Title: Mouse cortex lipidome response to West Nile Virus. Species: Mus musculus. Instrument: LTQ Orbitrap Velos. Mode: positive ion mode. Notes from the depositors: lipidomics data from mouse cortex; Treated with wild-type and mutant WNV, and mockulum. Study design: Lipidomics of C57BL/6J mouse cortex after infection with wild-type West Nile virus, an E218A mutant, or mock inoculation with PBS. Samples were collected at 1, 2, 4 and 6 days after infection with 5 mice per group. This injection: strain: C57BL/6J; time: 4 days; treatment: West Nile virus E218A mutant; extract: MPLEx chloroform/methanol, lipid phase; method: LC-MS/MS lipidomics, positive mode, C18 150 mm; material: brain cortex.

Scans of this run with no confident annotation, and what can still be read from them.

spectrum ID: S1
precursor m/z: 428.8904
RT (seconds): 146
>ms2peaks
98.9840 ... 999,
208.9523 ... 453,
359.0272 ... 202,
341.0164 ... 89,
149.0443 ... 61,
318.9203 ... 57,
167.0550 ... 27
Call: Likely Tris(1,3-dichloro-2-propyl) phosphate, O=P(OC(CCl)CCl)(OC(CCl)CCl)OC(CCl)CCl or a close isomer (C9H15Cl6O4P, [M+H]+). Likely class: Organic phosphoric acids and derivatives. Confidence 0.77.
Peaks: 208.9523: C3H8Cl2O4P+ | 318.9203: C6H12Cl4O4P+
Chance of each structure for C9H15Cl6O4P [M+H]+: Tris(1,3-dichloro-2-propyl) phosphate, O=P(OC(CCl)CCl)(OC(CCl)CCl)OC(CCl)CCl, p=0.40 | none of these, p=0.60

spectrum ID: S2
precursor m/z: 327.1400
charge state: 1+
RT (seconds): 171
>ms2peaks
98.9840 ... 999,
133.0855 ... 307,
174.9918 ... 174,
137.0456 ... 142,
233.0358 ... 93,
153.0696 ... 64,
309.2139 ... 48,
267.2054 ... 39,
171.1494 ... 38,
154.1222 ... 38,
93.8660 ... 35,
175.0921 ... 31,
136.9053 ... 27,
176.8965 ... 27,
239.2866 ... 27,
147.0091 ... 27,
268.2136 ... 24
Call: By mass alone: 137.0456 C5H5N4O+, 133.0855 C6H13O3+. No formula scored well. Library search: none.

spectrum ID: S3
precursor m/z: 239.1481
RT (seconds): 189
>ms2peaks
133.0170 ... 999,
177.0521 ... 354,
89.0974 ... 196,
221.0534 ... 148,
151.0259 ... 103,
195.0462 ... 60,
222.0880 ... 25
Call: Composition C10H23O6+; not identified further. This scan alone may not settle the call. Some main peaks are unassigned, so the spectrum may be mixed.

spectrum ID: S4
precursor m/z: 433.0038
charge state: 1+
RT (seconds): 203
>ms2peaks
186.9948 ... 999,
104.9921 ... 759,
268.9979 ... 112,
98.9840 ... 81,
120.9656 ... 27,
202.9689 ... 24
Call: Probably not a sample metabolite as such: salt cluster ion, C10H15O10Na6+. Confidence 0.87.

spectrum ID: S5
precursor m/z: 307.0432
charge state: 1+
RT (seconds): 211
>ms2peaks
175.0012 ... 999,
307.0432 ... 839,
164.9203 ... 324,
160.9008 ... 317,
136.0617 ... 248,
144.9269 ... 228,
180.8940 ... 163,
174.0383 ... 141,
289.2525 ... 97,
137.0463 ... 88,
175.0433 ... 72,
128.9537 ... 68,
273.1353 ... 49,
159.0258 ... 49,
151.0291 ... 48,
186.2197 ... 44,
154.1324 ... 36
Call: Ion formula probably C14H11O8+. This scan alone may not settle the call.

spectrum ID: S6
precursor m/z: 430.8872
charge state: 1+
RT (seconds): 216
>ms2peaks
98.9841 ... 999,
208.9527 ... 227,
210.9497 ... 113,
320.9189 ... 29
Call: Reads as inorganic or metal-containing ion. Confidence 0.80.

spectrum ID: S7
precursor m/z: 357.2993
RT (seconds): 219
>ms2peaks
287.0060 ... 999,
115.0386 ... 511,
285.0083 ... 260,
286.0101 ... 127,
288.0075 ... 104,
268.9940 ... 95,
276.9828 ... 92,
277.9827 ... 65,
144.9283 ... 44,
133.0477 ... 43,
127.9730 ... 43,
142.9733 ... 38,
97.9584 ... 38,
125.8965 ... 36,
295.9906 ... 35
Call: C21H41O4+; most likely C21H40O4 as [M+H]+. No structure assigned.

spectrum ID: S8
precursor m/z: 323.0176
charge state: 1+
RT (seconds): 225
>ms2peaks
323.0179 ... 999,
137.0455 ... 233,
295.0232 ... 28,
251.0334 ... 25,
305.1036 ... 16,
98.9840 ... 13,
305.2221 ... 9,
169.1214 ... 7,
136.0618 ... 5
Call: Precursor loses CO to 295.0232. By mass alone: 137.0455 C5H5N4O+. No formula scored well. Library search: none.

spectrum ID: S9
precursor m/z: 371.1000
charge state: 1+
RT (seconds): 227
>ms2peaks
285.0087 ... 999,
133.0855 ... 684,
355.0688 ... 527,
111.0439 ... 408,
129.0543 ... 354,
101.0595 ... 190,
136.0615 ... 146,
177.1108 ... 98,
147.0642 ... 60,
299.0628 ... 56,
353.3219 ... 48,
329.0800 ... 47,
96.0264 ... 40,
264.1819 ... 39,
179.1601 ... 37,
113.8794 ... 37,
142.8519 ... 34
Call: Reads as siloxane background ion. Confidence 0.95.

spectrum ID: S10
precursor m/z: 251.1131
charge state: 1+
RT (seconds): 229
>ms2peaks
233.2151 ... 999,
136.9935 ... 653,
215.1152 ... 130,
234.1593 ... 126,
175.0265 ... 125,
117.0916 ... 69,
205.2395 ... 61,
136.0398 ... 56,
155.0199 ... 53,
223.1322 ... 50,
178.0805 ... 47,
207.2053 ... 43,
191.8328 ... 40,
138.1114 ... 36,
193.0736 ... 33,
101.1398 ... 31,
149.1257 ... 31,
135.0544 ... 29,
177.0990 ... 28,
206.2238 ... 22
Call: Ion formula probably C11H15N4O3+. This scan alone may not settle the call. Some main peaks are unassigned, so the spectrum may be mixed.

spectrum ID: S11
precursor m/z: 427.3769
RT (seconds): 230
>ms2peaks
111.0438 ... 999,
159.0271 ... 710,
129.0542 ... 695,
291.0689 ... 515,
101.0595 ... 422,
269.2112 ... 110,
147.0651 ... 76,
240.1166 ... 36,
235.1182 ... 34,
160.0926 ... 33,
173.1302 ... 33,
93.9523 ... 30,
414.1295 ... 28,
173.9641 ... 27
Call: C26H51O4+; most likely C26H50O4 as [M+H]+. No structure assigned. Likely class: Fatty Acyls. Confidence 0.94.
Peaks: 101.0595: C5H9O2+ | 111.0438: C6H7O2+ | 129.0542: C6H9O3+ | 147.0651: C6H11O4+ | 269.2112: C16H29O3+
Chance of each structure for C26H50O4 [M+H]+: bis(8-methylnonyl) hexanedioate, CC(C)CCCCCCCOC(=O)CCCCC(=O)OCCCCCCCC(C)C, p=0.21 | didecyl hexanedioate, CCCCCCCCCCOC(=O)CCCCC(=O)OCCCCCCCCCC, p=0.08 | bis(5-methyl-2-propan-2-ylhexyl) hexanedioate, CC(C)CCC(COC(=O)CCCCC(=O)OCC(CCC(C)C)C(C)C)C(C)C, p=0.03 | none of these, p=0.68

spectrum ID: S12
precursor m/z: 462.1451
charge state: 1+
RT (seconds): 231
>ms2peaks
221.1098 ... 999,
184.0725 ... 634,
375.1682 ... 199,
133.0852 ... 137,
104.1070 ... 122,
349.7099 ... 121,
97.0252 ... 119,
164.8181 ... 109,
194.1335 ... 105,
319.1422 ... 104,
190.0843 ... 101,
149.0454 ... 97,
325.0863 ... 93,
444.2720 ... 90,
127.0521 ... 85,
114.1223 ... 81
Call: By mass alone: 149.0454 C6H5N4O+, 104.1070 C5H14NO+. No formula scored well. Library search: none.

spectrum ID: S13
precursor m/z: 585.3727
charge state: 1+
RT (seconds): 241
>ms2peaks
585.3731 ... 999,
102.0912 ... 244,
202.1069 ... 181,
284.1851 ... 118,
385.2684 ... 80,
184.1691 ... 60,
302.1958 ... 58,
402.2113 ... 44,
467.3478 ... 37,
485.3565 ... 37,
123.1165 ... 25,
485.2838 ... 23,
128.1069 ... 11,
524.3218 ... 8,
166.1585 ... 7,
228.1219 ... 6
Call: C30H53N2O9+; most likely C30H52N2O9 as [M+H]+. No structure assigned. Confidence 0.72.
Peaks: 102.0912: C5H12NO+ | 123.1165: C9H15+ | 128.1069: C7H14NO+ | 184.1691: C11H22NO+ | 202.1069: C9H16NO4+ | 284.1851: C15H26NO4+ | 302.1958: C15H28NO5+ | 385.2684: C20H37N2O5+ | 402.2113: C19H32NO8+ | 467.3478: C26H47N2O5+ | 485.2838: C24H41N2O8+ | 485.3565: C26H49N2O6+ | 585.3731: precursor

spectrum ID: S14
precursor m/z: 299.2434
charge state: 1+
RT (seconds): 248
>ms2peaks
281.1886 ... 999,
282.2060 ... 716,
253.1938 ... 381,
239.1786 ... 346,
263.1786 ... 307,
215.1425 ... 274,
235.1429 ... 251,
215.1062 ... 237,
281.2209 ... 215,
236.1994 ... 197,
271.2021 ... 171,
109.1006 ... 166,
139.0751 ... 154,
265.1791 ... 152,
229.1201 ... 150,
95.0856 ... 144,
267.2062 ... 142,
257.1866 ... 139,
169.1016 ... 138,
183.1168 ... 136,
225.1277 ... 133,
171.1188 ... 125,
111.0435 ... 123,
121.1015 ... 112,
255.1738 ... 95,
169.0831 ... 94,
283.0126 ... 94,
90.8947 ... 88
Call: By mass alone: 109.1006 C8H13+, 95.0856 C7H11+. No formula scored well. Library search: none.

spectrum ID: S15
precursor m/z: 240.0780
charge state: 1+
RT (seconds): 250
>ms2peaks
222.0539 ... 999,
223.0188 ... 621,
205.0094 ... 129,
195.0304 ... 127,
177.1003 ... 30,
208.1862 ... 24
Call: Composition C12H15ClNO2+; not identified further. This scan alone may not settle the call. Some main peaks are unassigned, so the spectrum may be mixed.
